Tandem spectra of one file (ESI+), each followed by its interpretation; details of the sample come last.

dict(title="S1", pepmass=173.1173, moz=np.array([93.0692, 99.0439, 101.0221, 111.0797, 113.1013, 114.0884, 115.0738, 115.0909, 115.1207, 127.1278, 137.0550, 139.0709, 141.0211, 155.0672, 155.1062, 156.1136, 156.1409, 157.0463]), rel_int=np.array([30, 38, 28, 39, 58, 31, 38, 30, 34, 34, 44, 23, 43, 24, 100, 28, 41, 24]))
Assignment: Composition C9H17O3+; not identified further. Some main peaks are unassigned, so the spectrum may be mixed. Elutes at 1.1 min.

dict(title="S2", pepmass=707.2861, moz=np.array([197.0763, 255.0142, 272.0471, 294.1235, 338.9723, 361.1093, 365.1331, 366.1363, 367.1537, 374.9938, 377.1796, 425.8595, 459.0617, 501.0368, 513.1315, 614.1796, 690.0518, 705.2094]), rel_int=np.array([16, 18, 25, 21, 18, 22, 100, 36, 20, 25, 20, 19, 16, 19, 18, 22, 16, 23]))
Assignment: Formula: undetermined. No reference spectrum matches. Elutes at 1.2 min.

dict(title="S3", pepmass=443.1664, moz=np.array([105.0310, 107.0453, 132.1014, 163.0742, 175.1311, 233.0793, 234.0811, 235.0631, 246.1316, 261.0972, 283.1214, 311.0513, 311.0793, 354.2334, 407.0543, 417.0855, 423.1482, 430.0992]), rel_int=np.array([19, 9, 14, 10, 8, 100, 42, 10, 7, 9, 10, 9, 8, 10, 8, 8, 8, 9]), assignment=["C5H6NaO+", "", "", "C10H11O2+", "C9H19O3+", "C13H13O4+", "", "", "", "C11H17O7+", "", "C15H12NaO6+", "", "", "", "", "", ""])
Assignment: Ion formula probably C22H28NaO8+. A better scan would help confirm this. Elutes at 1.6 min.

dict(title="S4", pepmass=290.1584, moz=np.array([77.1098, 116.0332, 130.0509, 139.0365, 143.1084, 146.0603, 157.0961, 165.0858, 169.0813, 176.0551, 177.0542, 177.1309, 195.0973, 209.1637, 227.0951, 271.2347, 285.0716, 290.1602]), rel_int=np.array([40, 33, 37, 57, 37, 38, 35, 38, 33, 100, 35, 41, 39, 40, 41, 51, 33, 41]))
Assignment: By mass alone: 116.0332 C4H6NO3+. Formula: undetermined. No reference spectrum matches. Elutes at 1.9 min.

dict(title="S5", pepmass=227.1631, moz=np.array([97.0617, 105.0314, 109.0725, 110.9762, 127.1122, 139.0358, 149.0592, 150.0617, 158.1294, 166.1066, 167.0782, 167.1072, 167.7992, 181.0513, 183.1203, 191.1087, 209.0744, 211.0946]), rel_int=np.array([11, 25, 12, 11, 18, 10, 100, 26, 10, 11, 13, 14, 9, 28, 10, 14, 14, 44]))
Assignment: Ion formula probably C13H23O3+. A better scan would help confirm this. Some main peaks are unassigned, so the spectrum may be mixed. Elutes at 2.2 min.

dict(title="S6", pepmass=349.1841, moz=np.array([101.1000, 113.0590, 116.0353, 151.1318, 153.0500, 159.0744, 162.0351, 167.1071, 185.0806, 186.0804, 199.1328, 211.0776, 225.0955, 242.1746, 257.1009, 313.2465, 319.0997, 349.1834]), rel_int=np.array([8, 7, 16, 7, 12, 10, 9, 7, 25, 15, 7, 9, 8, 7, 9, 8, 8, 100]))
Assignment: Composition C14H30NaO8+; not identified further. Another ion of the same compound would help confirm this. Elutes at 2.3 min.

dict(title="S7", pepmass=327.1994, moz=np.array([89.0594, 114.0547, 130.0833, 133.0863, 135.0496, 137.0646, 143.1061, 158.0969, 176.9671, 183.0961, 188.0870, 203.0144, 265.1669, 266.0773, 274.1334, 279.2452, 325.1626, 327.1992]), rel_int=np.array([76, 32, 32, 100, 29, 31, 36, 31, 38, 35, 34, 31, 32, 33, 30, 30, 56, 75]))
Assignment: Ion formula probably C14H31O8+. A better scan would help confirm this. Some main peaks are unassigned, so the spectrum may be mixed. Elutes at 2.3 min.

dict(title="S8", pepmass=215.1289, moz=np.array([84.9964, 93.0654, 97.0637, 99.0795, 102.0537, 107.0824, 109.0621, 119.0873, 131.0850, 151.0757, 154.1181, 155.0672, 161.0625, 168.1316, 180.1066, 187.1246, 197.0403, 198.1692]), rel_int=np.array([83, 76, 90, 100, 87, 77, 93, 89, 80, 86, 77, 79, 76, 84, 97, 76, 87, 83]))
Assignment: Ion formula probably C11H19O4+. The call may need more than this one scan. Some main peaks are unassigned, so the spectrum may be mixed. Elutes at 2.4 min.

dict(title="S9", pepmass=286.1641, moz=np.array([105.0698, 128.0686, 144.0617, 149.0593, 154.0514, 161.0549, 172.0602, 177.0691, 188.0652, 200.1018, 213.1122, 215.0230, 240.1627, 250.0832, 267.1582, 268.1622, 269.1859, 286.1647]), rel_int=np.array([8, 10, 8, 10, 12, 10, 100, 8, 9, 8, 8, 10, 20, 8, 25, 8, 8, 76]), assignment=["C8H9+", "", "", "C9H9O2+", "", "", "C7H10NO4+", "", "", "", "C11H17O4+ loss of C3H7NO", "", "", "", "", "", "", "C14H24NO5+ (precursor)"])
Assignment: C14H24NO5+; most likely C14H23NO5 as [M+H]+. No structure assigned. A better scan would help confirm this. Elutes at 2.4 min.

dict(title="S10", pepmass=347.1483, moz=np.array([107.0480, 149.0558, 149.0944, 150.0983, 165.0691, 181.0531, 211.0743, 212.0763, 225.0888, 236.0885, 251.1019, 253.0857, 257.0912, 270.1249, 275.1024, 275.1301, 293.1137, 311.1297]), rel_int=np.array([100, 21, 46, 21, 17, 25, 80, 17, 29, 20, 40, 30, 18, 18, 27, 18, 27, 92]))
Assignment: Ion formula probably C19H23O6+. Elutes at 2.5 min.

dict(title="S11", pepmass=679.2516, moz=np.array([123.0395, 217.1094, 331.8446, 337.1050, 338.1063, 339.0275, 346.1357, 364.6615, 365.1351, 365.1956, 366.1387, 367.1427, 367.1819, 367.1950, 381.1862, 397.2233, 450.1870, 571.6932]), rel_int=np.array([5, 5, 5, 41, 10, 5, 5, 6, 100, 7, 24, 6, 6, 9, 8, 6, 6, 5]), assignment=["C2H7N2O4+", "", "", "", "", "", "", "", "", "", "", "", "", "", "C16H25N6O5+", "", "", ""])
Assignment: Ion formula probably C36H35N6O8+. Elutes at 2.7 min.

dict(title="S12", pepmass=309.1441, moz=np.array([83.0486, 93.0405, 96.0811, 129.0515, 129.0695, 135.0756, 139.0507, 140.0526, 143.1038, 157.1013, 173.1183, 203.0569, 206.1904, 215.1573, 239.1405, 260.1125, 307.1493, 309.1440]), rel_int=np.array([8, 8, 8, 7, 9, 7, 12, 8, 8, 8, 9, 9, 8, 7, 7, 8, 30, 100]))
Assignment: By mass alone: 129.0695 C10H9+, 96.0811 C6H10N+. Formula: undetermined. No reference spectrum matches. Elutes at 2.8 min.

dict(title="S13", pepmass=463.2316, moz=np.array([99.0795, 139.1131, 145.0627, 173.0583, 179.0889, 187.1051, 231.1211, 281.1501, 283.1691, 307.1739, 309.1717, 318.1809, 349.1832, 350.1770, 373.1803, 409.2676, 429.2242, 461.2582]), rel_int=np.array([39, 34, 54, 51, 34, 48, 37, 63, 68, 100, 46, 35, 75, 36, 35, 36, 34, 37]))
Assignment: Ion formula probably C25H35O8+. A better scan would help confirm this. Elutes at 3.7 min.

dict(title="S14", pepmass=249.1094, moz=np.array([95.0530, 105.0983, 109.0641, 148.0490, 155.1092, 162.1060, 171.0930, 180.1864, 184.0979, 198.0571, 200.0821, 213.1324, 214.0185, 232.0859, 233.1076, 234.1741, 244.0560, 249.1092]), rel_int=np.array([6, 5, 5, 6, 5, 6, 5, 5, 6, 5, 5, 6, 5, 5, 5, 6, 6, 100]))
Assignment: Composition C12H18NaO4+; not identified further. Another ion of the same compound would help confirm this. Elutes at 3.7 min.

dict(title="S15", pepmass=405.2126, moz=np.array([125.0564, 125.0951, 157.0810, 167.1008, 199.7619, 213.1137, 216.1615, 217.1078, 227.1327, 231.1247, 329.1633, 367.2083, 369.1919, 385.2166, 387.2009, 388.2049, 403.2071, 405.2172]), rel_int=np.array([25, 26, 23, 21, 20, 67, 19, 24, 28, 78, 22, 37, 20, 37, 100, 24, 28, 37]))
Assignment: Composition C19H33O9+; not identified further. A better scan would help confirm this. Elutes at 3.9 min.

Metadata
Organism or sample type: Homo sapiens
Mass spectrometer: maXis
Preparation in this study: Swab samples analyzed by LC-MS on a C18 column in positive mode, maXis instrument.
Method: C18 column, positive mode, maXis
Material: skin swab, chest
Title: Surferbiome London
Tags: surferbiome, american gut
Accession: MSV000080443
